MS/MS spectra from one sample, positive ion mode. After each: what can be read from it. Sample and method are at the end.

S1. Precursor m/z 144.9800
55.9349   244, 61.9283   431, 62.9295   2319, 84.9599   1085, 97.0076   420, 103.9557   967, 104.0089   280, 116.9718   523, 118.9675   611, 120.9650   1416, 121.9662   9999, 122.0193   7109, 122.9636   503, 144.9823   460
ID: Reads as inorganic or metal-containing ion. Confidence 0.80. RT = 5.7 min

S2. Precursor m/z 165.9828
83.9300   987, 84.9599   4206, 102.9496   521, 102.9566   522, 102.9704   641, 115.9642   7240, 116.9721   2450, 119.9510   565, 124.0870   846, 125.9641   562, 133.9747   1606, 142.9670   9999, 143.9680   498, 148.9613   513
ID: Reads as inorganic or metal-containing ion. Confidence 0.80. RT = 5.7 min

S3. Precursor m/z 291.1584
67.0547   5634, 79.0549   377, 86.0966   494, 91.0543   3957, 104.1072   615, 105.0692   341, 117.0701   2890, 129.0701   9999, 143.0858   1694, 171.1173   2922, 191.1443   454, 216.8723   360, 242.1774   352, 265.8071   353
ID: Likely formula C17H22O4 ([M+H]+, ion C17H23O4+). Confidence 0.73. RT = 5.7 min.
Assigned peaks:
m/z 67.0547 C5H7+
m/z 91.0543 C7H7+
m/z 117.0701 C9H9+ (C8H14O4 lost)
m/z 129.0701 C10H9+ (C7H14O4 lost)
m/z 143.0858 C11H11+ (C6H12O4 lost)
m/z 171.1173 C13H15+ (C4H8O4 lost)

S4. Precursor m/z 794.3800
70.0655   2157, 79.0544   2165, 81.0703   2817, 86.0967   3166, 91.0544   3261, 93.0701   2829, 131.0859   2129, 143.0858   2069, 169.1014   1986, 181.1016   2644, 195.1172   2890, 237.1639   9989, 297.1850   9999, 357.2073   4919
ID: By mass alone: 169.1014 C13H13+, 143.0858 C11H11+, 131.0859 C10H11+, 93.0701 C7H9+, 91.0544 C7H7+, 86.0967 C5H12N+, 81.0703 C6H9+, 79.0544 C6H7+, 70.0655 C4H8N+. Possible markers: 91.0544 (benzyl or tropylium), 86.0967 (leucine or isoleucine immonium), 70.0655 (proline immonium). No formula scored well. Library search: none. RT = 5.7 min

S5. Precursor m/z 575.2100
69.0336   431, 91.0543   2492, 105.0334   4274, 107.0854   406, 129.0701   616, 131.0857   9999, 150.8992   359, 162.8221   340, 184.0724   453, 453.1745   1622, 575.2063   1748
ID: Candidate ion formulas, none certain: C27H36NaO12+ 0.67; C29H35O12+ 0.21. The first would be C27H36O12 as [M+Na]+. Assuming C27H36NaO12+: peaks explained: 131.0857 C10H11+, 129.0701 C10H9+, 107.0854 C8H11+, 105.0334 C7H5O+, 91.0543 C7H7+, 69.0336 C4H5O+. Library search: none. RT = 5.7 min

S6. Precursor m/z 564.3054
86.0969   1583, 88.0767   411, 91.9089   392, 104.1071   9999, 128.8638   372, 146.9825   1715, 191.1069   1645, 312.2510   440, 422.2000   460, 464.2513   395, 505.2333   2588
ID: Tentatively the lipid LPC 20:5 (C28H48NO7P, [M+Na]+). Confidence 0.65. RT = 5.7 min.
Assigned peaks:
m/z 86.0969 C5H12N+
m/z 88.0767 C4H10NO+
m/z 104.1071 C5H14NO+
m/z 146.9825 C2H5NaO4P+
m/z 191.1069 C12H15O2+
m/z 312.2510 C16H35NNaO3+
m/z 505.2333 C25H39NaO7P+ (C3H9N lost)

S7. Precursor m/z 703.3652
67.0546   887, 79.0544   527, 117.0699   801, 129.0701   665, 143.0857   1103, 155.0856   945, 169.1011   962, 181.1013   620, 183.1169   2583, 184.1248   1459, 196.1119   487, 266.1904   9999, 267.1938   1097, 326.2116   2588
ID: By mass alone: 169.1011 C13H13+, 155.0856 C12H11+, 143.0857 C11H11+, 129.0701 C10H9+, 117.0699 C9H9+, 79.0544 C6H7+, 67.0546 C5H7+. No formula scored well. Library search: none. RT = 5.8 min

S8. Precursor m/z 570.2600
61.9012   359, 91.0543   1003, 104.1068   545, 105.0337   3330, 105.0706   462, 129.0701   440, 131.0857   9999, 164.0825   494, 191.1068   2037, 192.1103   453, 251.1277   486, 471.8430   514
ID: By mass alone: 131.0857 C10H11+, 104.1068 C5H14NO+, 91.0543 C7H7+. Candidate ion formulas, none certain: C33H36N3O6+ 0.27. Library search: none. RT = 5.8 min

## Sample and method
Species: Mus musculus
Instrument: Q Exactive
Preparation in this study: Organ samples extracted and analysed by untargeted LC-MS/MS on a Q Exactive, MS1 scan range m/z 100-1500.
Sex: female
Material: lung
Study: ABX 3D Mouse Plates 22-28
Repository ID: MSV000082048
